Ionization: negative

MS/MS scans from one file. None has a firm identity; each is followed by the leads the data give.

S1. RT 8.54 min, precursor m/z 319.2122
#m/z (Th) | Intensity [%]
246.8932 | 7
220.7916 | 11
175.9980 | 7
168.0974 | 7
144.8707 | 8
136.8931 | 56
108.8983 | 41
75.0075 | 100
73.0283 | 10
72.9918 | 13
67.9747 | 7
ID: Ion formula probably C16H31O6-.

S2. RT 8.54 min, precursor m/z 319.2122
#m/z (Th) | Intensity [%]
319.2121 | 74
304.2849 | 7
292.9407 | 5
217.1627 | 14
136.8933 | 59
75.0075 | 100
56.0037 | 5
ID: Likely formula C16H32O6 ([M-H]-, ion C16H31O6-).

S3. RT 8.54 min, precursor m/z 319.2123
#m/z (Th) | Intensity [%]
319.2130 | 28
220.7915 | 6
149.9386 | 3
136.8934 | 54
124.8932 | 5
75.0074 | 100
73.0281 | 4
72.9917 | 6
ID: Likely formula C16H32O6 ([M-H]-, ion C16H31O6-).

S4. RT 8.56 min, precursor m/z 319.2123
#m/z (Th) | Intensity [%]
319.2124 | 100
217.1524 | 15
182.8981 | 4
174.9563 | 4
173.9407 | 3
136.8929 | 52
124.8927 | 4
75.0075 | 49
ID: Likely formula C16H32O6 ([M-H]-, ion C16H31O6-).
